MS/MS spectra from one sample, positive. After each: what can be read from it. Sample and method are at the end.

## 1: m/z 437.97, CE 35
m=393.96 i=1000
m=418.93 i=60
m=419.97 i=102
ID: Likely inorganic or metal-containing ion. This scan alone may not settle the call. Elutes at 10.8 min.

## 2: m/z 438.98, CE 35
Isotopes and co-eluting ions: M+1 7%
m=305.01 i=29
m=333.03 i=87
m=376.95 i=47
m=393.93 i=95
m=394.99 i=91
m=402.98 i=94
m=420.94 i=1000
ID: Likely inorganic or metal-containing ion. This scan alone may not settle the call. Elutes at 10.9 min.

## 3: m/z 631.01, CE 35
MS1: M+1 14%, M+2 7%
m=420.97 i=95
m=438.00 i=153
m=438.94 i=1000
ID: Likely inorganic or metal-containing ion. Elutes at 10.7 min.

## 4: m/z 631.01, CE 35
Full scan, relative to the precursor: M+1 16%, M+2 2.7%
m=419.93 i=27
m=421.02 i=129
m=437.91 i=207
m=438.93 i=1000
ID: Likely inorganic or metal-containing ion. Elutes at 10.7 min.

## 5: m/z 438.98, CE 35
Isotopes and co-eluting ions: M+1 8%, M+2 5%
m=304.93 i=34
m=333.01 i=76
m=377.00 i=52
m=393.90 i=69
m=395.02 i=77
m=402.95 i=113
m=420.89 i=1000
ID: Likely inorganic or metal-containing ion. This scan alone may not settle the call. Elutes at 10.8 min.

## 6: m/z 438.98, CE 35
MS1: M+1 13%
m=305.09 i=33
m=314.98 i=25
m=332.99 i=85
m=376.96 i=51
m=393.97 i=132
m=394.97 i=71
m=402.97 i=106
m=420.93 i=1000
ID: Likely inorganic or metal-containing ion. This scan alone may not settle the call. Elutes at 10.9 min.

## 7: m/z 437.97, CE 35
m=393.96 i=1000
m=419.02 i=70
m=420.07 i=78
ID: Likely inorganic or metal-containing ion. Elutes at 10.9 min.

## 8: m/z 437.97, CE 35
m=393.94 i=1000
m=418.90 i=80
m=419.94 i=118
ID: Likely inorganic or metal-containing ion. This scan alone may not settle the call. Elutes at 10.9 min.

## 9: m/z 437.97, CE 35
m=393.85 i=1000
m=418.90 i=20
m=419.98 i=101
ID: Likely inorganic or metal-containing ion. Elutes at 10.7 min.

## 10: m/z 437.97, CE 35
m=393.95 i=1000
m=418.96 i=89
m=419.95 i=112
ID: Likely inorganic or metal-containing ion. This scan alone may not settle the call. Elutes at 10.8 min.

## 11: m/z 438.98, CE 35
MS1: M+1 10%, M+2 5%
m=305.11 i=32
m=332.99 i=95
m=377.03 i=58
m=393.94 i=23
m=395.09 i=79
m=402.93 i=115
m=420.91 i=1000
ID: Likely inorganic or metal-containing ion. This scan alone may not settle the call. Elutes at 10.8 min.

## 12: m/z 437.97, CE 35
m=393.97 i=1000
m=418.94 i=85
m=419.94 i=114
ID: Likely inorganic or metal-containing ion. Elutes at 10.8 min.

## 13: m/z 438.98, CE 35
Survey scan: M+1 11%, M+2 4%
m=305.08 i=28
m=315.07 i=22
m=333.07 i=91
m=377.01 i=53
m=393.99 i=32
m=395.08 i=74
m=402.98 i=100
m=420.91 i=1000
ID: Likely inorganic or metal-containing ion. This scan alone may not settle the call. Elutes at 10.7 min.

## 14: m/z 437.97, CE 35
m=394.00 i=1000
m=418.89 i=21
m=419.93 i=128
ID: Likely inorganic or metal-containing ion. This scan alone may not settle the call. Elutes at 10.7 min.

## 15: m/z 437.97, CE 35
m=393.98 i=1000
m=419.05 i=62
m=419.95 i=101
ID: Likely inorganic or metal-containing ion. This scan alone may not settle the call. Elutes at 10.7 min.

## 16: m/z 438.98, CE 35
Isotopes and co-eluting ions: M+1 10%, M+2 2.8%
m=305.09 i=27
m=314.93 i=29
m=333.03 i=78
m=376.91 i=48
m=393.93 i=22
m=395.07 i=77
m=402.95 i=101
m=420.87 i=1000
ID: Likely inorganic or metal-containing ion. This scan alone may not settle the call. Elutes at 10.8 min.

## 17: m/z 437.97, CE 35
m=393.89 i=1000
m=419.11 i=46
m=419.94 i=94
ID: Likely inorganic or metal-containing ion. Elutes at 10.8 min.

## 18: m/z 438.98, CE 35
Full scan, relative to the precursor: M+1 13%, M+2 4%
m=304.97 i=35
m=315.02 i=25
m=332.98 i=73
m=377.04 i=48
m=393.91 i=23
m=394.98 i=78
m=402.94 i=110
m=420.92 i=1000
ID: Likely inorganic or metal-containing ion. Elutes at 10.7 min.

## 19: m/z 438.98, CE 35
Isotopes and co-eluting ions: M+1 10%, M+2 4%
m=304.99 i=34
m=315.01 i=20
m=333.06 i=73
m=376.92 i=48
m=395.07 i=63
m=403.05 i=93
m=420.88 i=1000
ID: Likely inorganic or metal-containing ion. This scan alone may not settle the call. Elutes at 10.7 min.

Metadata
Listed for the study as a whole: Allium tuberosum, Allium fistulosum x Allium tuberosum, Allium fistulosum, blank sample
Instrument: LTQ-FT (Thermo Fisher Scientific)
Sample: cultivar: Kinumidori; organism: Allium tuberosum; tissue: leaf
Dataset: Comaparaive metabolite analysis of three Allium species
